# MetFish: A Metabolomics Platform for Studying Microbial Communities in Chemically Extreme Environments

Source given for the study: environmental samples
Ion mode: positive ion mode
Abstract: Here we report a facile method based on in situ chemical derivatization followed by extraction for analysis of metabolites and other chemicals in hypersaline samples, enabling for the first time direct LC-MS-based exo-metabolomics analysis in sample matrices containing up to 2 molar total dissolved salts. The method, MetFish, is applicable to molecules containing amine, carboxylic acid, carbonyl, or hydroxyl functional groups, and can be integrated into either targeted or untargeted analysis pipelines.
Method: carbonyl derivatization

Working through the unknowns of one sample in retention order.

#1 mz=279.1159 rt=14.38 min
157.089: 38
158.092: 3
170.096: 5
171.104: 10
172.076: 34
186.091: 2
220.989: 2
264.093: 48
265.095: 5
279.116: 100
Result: [M+H]+ of C14H18N2O2S; a weak lead is 5-(dimethylamino)-N,N-dimethylnaphthalene-1-sulfonamide, CN(C)c1cccc2c(S(=O)(=O)N(C)C)cccc12 or something close to it.
Peak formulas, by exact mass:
  m/z 170.096 C12H12N+
  m/z 172.076 C11H10NO+
  m/z 186.091 C12H12NO+ (C2H7NOS lost)
  m/z 279.116 precursor
Possible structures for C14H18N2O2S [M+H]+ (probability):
  0.18 5-(dimethylamino)-N,N-dimethylnaphthalene-1-sulfonamide, CN(C)c1cccc2c(S(=O)(=O)N(C)C)cccc12
  0.18 5-(dimethylamino)-N-ethylnaphthalene-1-sulfonamide, CCNS(=O)(=O)c1cccc2c(N(C)C)cccc12
  0.64 not listed

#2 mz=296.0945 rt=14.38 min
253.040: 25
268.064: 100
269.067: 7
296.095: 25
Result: Mass differences fit C2H4 to 268.064. Formula candidates: C14H18NO4S+ 0.39.

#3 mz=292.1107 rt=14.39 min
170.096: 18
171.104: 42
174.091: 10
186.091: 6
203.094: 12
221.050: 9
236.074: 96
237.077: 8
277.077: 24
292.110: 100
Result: Ion C14H18N3O2S+, likely [M+H]+ of C14H17N3O2S; structure open.
Peak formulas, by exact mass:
  m/z 170.096 C12H12N+
  m/z 186.091 C12H12NO+
  m/z 292.110 precursor
Possible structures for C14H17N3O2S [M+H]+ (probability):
  0.28 CC=NNS(=O)(=O)c1cccc2c(N(C)C)cccc12
  0.72 not listed

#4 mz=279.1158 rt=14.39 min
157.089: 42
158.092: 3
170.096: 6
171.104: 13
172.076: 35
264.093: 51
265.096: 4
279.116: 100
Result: [M+H]+ of C14H18N2O2S; a weak lead is 5-(dimethylamino)-N,N-dimethylnaphthalene-1-sulfonamide, CN(C)c1cccc2c(S(=O)(=O)N(C)C)cccc12 or something close to it. Class: Naphthalenes.
Peak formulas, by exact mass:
  m/z 170.096 C12H12N+
  m/z 172.076 C11H10NO+
  m/z 279.116 precursor
Possible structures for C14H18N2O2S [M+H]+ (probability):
  0.18 5-(dimethylamino)-N,N-dimethylnaphthalene-1-sulfonamide, CN(C)c1cccc2c(S(=O)(=O)N(C)C)cccc12
  0.18 5-(dimethylamino)-N-ethylnaphthalene-1-sulfonamide, CCNS(=O)(=O)c1cccc2c(N(C)C)cccc12
  0.64 not listed

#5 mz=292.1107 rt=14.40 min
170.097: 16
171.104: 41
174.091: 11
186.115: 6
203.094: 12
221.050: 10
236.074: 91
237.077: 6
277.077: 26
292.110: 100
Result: Ion C14H18N3O2S+, likely [M+H]+ of C14H17N3O2S; structure open.
Peak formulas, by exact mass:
  m/z 170.097 C12H12N+
  m/z 292.110 precursor
Possible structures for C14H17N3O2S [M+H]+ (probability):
  0.28 CC=NNS(=O)(=O)c1cccc2c(N(C)C)cccc12
  0.72 not listed

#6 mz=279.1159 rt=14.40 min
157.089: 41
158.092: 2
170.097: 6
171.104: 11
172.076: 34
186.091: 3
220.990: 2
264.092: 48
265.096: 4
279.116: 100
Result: [M+H]+ of C14H18N2O2S; a weak lead is 5-(dimethylamino)-N,N-dimethylnaphthalene-1-sulfonamide, CN(C)c1cccc2c(S(=O)(=O)N(C)C)cccc12 or something close to it.
Peak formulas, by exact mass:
  m/z 170.097 C12H12N+
  m/z 172.076 C11H10NO+
  m/z 186.091 C12H12NO+ (C2H7NOS lost)
  m/z 279.116 precursor
Possible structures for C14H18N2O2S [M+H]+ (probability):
  0.18 5-(dimethylamino)-N,N-dimethylnaphthalene-1-sulfonamide, CN(C)c1cccc2c(S(=O)(=O)N(C)C)cccc12
  0.18 5-(dimethylamino)-N-ethylnaphthalene-1-sulfonamide, CCNS(=O)(=O)c1cccc2c(N(C)C)cccc12
  0.64 not listed

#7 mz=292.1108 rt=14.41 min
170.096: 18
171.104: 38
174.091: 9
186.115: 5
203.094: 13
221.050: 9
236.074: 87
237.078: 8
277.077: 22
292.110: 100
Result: Ion C14H18N3O2S+, likely [M+H]+ of C14H17N3O2S; structure open.
Peak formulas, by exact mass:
  m/z 170.096 C12H12N+
  m/z 292.110 precursor
Possible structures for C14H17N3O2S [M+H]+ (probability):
  0.28 CC=NNS(=O)(=O)c1cccc2c(N(C)C)cccc12
  0.72 not listed

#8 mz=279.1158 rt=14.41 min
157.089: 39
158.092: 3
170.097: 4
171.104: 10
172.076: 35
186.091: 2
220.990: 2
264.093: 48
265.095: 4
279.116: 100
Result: [M+H]+ of C14H18N2O2S; a weak lead is 5-(dimethylamino)-N,N-dimethylnaphthalene-1-sulfonamide, CN(C)c1cccc2c(S(=O)(=O)N(C)C)cccc12 or something close to it. Class: Naphthalenes.
Peak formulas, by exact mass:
  m/z 170.097 C12H12N+
  m/z 172.076 C11H10NO+
  m/z 186.091 C12H12NO+ (C2H7NOS lost)
  m/z 279.116 precursor
Possible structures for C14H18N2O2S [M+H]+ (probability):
  0.18 5-(dimethylamino)-N,N-dimethylnaphthalene-1-sulfonamide, CN(C)c1cccc2c(S(=O)(=O)N(C)C)cccc12
  0.18 5-(dimethylamino)-N-ethylnaphthalene-1-sulfonamide, CCNS(=O)(=O)c1cccc2c(N(C)C)cccc12
  0.64 not listed
